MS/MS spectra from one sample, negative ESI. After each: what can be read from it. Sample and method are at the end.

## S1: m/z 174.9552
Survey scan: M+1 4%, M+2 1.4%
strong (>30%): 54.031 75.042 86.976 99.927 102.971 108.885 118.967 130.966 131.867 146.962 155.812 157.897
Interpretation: Likely inorganic or metal-containing ion. This scan alone may not settle the call. (p = 0.78). tR 13.5 min. Collision energy 15.

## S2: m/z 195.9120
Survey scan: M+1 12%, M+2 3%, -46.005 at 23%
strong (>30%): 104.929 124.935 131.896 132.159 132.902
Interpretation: The ion is C5HCl3NO-. This scan alone may not settle the call. Some main peaks are unassigned, so the spectrum may be mixed. tR 13.8 min. Collision energy 15.

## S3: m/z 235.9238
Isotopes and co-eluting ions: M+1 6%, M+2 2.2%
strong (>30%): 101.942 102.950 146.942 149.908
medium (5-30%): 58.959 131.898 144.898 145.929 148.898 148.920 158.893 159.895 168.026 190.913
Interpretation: Likely inorganic or metal-containing ion. This scan alone may not settle the call. (p = 0.78). tR 14.0 min. Collision energy 15.

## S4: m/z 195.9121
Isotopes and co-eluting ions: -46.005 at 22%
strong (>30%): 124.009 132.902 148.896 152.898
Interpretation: Tentative composition C5HCl3NO-. This scan alone may not settle the call. Some main peaks are unassigned, so the spectrum may be mixed. tR 14.3 min. Collision energy 15.

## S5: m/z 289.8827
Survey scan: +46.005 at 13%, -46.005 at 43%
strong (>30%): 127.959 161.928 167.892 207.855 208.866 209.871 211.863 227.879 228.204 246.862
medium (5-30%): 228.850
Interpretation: Likely inorganic or metal-containing ion. This scan alone may not settle the call. (p = 0.78). tR 14.5 min. Collision energy 15.

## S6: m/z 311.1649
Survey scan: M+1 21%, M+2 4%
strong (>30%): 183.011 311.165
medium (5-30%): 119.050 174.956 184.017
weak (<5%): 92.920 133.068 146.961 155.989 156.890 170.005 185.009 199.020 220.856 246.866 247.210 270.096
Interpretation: Tentative composition C20H23O3-. Some main peaks are unassigned, so the spectrum may be mixed. tR 13.5 min. Collision energy 15.

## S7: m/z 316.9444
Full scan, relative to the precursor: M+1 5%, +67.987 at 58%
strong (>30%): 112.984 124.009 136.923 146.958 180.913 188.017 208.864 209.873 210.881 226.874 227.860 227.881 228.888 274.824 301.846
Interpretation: Likely inorganic or metal-containing ion. This scan alone may not settle the call. (p = 0.78). tR 14.3 min. Collision energy 15.

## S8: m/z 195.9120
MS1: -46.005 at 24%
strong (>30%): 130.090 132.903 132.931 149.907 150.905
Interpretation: Tentative composition C5HCl3NO-. This scan alone may not settle the call. tR 14.5 min. Collision energy 15.

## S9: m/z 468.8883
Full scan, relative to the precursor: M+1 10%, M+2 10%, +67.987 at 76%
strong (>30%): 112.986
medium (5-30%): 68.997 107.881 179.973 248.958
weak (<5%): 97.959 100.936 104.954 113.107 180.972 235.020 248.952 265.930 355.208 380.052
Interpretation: Likely inorganic or metal-containing ion. (p = 0.80). tR 13.2 min. Collision energy 15.

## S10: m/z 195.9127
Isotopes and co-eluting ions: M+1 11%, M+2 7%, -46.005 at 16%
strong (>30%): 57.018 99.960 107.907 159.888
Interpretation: Tentative composition C5HCl3NO-. This scan alone may not settle the call. Some main peaks are unassigned, so the spectrum may be mixed. tR 14.6 min. Collision energy 15.

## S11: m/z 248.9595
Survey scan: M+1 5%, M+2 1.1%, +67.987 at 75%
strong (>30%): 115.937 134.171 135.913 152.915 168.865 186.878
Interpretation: Likely inorganic or metal-containing ion. This scan alone may not settle the call. (p = 0.78). tR 14.7 min. Collision energy 15.

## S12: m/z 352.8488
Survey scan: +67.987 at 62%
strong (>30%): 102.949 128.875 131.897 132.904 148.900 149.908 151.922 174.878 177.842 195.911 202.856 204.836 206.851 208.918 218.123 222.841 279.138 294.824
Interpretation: Likely inorganic or metal-containing ion. This scan alone may not settle the call. (p = 0.78). tR 13.7 min. Collision energy 15.

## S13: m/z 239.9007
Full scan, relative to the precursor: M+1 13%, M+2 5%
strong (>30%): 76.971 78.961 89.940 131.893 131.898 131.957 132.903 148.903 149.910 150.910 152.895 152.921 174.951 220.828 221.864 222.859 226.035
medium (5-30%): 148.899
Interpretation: Likely inorganic or metal-containing ion. This scan alone may not settle the call. (p = 0.78). tR 14.0 min. Collision energy 15.

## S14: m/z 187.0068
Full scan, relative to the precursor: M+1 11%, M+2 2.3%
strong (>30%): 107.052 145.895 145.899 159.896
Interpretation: Tentative composition C7H7O4S-. This scan alone may not settle the call. Some main peaks are unassigned, so the spectrum may be mixed. tR 14.6 min. Collision energy 15.

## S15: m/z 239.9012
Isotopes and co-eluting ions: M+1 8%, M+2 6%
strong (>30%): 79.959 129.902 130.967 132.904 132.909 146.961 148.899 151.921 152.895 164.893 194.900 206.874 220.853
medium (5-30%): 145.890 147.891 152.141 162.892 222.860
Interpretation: Likely inorganic or metal-containing ion. This scan alone may not settle the call. (p = 0.78). tR 14.5 min. Collision energy 15.

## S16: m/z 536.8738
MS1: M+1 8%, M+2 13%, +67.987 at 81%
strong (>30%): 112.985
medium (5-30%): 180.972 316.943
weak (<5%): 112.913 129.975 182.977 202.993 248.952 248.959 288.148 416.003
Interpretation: Likely inorganic or metal-containing ion. (p = 0.80). tR 13.3 min. Collision energy 15.

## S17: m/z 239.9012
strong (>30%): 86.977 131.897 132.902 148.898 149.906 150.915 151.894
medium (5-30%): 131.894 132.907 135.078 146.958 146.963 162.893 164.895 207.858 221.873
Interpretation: Likely inorganic or metal-containing ion. This scan alone may not settle the call. (p = 0.78). tR 13.9 min. Collision energy 15.

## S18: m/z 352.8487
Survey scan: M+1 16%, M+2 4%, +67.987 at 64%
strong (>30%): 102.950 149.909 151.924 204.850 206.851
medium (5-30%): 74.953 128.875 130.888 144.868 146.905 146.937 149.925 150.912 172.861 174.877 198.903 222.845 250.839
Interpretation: Likely inorganic or metal-containing ion. This scan alone may not settle the call. (p = 0.78). tR 13.9 min. Collision energy 15.

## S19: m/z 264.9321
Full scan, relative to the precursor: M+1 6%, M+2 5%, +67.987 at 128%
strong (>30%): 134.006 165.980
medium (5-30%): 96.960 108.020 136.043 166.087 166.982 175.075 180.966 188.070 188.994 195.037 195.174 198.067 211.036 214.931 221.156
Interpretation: Likely inorganic or metal-containing ion. This scan alone may not settle the call. (p = 0.78). tR 13.1 min. Collision energy 15.

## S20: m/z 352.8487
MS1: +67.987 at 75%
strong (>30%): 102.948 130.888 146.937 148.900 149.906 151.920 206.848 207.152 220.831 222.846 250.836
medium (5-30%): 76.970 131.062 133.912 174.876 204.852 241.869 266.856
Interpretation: Likely inorganic or metal-containing ion. This scan alone may not settle the call. (p = 0.77). tR 14.1 min. Collision energy 15.

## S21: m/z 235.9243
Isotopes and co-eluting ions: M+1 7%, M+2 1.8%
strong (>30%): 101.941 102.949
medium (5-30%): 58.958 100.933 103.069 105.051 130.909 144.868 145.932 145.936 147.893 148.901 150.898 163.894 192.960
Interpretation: Likely inorganic or metal-containing ion. This scan alone may not settle the call. (p = 0.78). tR 13.9 min. Collision energy 15.

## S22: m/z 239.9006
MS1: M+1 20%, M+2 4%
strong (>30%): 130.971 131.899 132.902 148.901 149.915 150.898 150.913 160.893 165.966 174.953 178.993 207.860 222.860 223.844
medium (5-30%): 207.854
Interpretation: Likely inorganic or metal-containing ion. This scan alone may not settle the call. (p = 0.78). tR 14.8 min. Collision energy 15.

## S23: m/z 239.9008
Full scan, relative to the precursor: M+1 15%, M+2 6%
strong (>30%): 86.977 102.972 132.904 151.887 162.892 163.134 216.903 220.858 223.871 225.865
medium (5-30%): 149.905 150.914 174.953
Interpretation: Likely inorganic or metal-containing ion. This scan alone may not settle the call. (p = 0.78). tR 15.0 min. Collision energy 15.

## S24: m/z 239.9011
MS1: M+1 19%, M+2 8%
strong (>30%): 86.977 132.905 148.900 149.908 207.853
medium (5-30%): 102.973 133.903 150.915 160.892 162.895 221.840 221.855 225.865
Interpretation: Likely inorganic or metal-containing ion. This scan alone may not settle the call. (p = 0.78). tR 14.4 min. Collision energy 15.

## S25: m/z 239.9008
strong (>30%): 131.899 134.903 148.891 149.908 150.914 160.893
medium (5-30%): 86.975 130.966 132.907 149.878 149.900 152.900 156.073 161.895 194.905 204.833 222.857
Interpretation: Likely inorganic or metal-containing ion. This scan alone may not settle the call. (p = 0.78). tR 14.2 min. Collision energy 15.

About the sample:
Acquired on: Waters SYNAPT G2-S
